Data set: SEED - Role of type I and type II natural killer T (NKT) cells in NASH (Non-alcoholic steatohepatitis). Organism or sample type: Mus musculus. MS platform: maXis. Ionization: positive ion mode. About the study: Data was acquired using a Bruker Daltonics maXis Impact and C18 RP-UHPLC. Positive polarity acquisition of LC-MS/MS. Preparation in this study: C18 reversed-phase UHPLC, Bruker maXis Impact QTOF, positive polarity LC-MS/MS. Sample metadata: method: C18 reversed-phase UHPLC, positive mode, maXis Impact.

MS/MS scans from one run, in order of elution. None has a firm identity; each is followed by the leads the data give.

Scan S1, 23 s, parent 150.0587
60.9926 / 3
61.0132 / 100
62.0169 / 3
63.0092 / 6
70.9976 / 4
72.0041 / 6
74.0246 / 27 = C2H4NO2+ (C3H8S lost)
74.0627 / 3
84.0455 / 85 = C4H6NO+ (CH6OS lost)
85.0129 / 7
85.0297 / 6 = C4H5O2+ (CH7NS lost)
85.0477 / 6
85.0869 / 3
87.0279 / 35
90.0365 / 5 = C3H8NS+ (C2H4O2 lost)
102.0561 / 39 = C4H8NO2+ (CH4S lost)
104.0531 / 23 = C4H10NS+ (CH2O2 lost)
105.0005 / 9 = C3H5O2S+ (C2H7N lost)
133.0318 / 36 = C5H9O2S+ (NH3 lost)
ID: Ion formula C5H12NO2S+; adduct and structure open. Likely class: Carboxylic acids and derivatives. Estimated probability 1.00.

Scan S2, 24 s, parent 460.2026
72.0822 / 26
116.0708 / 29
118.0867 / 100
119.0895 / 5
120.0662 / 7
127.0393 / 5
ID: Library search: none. Candidate ion formulas, none certain: C21H34NO8S+ (81% of fragment height). Fragments with one fitting formula: 120.0662 C4H10NO3+, 118.0867 C5H12NO2+, 116.0708 C5H10NO2+.

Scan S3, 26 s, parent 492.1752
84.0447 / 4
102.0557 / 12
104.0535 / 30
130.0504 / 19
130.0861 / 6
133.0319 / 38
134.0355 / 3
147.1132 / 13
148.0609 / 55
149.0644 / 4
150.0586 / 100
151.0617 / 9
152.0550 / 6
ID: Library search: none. No confident formula. Fragments with one fitting formula: 130.0504 C5H8NO3+, 102.0557 C4H8NO2+.

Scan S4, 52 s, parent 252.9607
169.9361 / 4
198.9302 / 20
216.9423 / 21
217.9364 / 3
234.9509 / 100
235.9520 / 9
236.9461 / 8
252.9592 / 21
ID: Reads as inorganic or metal-containing ion. Estimated probability 0.80.

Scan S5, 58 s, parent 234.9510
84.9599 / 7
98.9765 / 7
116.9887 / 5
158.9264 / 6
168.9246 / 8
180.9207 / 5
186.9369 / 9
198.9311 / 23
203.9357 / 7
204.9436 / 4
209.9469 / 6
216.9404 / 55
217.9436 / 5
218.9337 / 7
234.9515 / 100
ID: Reads as inorganic or metal-containing ion. Estimated probability 0.80.

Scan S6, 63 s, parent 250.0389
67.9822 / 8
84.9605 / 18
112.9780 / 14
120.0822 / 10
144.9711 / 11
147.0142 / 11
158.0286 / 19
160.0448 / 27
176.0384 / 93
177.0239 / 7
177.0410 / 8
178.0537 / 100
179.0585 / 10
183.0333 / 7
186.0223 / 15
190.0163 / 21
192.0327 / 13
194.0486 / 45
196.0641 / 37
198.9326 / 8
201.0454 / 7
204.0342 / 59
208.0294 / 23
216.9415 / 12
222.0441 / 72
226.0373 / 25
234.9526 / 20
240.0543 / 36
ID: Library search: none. Candidate ion formulas, none certain: C8H12NO6S+ (63% of fragment height). If right, neutral C8H11NO6S, [M+H]+. If C8H12NO6S+: main product ions: 222.0441 C7H12NO5S+, 208.0294 C6H10NO5S+, 204.0342 C7H10NO4S+, 194.0486 C6H12NO4S+, 192.0327 C6H10NO4S+, 190.0163 C6H8NO4S+, 186.0223 C7H8NO3S+, 183.0333 C5H11O5S+, 178.0537 C6H12NO3S+, 176.0384 C6H10NO3S+, 158.0286 C6H8NO2S+, 120.0822 C8H10N+. Mass differences fit CO to 222.0441, C2H2O to 208.0294, CH2O2 to 204.0342, C2H2O3 to 176.0384.

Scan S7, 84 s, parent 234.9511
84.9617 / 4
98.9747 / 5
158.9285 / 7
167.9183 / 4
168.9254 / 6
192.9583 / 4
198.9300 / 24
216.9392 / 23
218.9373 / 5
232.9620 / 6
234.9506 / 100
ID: Reads as inorganic or metal-containing ion. Estimated probability 0.80.

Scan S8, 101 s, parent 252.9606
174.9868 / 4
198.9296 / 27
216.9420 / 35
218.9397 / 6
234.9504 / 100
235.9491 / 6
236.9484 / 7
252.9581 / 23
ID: Reads as inorganic or metal-containing ion. Estimated probability 0.80.

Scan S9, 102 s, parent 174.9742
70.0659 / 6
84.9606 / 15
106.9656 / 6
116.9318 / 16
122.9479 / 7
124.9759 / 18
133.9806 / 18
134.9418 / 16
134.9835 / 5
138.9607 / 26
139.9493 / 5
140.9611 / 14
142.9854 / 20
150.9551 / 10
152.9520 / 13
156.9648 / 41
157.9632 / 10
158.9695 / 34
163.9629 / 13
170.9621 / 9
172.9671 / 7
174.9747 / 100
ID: Reads as inorganic or metal-containing ion. Estimated probability 0.80.

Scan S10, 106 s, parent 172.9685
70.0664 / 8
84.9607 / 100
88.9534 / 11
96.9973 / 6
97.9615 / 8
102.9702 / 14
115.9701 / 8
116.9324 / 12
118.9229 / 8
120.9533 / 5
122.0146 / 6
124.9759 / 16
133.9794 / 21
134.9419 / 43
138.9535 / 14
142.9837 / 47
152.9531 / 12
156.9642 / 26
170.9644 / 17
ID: Reads as inorganic or metal-containing ion. Estimated probability 0.80.

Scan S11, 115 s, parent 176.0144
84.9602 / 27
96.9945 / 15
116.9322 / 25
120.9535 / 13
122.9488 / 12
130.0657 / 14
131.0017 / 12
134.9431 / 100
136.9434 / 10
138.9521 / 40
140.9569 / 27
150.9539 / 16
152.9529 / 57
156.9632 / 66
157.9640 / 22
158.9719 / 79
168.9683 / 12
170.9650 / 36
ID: Reads as inorganic or metal-containing ion. Estimated probability 0.80.

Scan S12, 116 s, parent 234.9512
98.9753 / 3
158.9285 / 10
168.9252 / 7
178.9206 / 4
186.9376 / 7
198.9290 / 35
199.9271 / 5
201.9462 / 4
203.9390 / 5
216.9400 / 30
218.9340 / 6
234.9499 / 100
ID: Reads as inorganic or metal-containing ion. Estimated probability 0.80.

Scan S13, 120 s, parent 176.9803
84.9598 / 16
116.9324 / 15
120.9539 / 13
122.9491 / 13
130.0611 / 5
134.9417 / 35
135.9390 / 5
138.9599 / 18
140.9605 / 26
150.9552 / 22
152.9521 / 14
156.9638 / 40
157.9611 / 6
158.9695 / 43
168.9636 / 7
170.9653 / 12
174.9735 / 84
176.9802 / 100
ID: Reads as inorganic or metal-containing ion. Estimated probability 0.80.

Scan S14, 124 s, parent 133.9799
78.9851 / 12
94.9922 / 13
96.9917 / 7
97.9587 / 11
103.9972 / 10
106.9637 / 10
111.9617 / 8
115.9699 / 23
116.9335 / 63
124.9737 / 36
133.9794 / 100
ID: Reads as inorganic or metal-containing ion. Estimated probability 0.80.

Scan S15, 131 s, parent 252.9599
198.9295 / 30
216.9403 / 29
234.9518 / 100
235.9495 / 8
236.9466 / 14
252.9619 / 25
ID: Reads as inorganic or metal-containing ion. Estimated probability 0.80.

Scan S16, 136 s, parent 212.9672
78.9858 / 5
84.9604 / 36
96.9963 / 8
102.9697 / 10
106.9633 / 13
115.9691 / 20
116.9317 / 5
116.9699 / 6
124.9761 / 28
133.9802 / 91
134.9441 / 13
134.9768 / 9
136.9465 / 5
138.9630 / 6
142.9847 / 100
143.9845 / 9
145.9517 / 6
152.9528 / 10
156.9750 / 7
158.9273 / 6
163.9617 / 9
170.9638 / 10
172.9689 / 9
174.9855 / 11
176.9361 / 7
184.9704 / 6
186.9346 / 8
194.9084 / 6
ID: Reads as inorganic or metal-containing ion. Estimated probability 0.80.

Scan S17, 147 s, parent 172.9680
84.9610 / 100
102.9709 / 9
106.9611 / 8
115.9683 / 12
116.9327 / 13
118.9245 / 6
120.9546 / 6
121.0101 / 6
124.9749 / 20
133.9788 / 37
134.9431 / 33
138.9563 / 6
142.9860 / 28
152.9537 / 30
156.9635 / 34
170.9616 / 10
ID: Reads as inorganic or metal-containing ion. Estimated probability 0.80.

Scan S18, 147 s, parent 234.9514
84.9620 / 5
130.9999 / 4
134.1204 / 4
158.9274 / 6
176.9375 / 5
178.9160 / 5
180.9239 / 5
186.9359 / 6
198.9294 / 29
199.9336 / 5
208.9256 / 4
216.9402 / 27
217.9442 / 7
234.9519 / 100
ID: Reads as inorganic or metal-containing ion. Estimated probability 0.80.

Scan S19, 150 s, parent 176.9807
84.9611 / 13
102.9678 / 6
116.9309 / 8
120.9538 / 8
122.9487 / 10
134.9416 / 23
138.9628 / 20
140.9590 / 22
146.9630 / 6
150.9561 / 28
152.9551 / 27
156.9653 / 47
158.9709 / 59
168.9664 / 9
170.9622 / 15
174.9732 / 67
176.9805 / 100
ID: Reads as inorganic or metal-containing ion. Estimated probability 0.80.
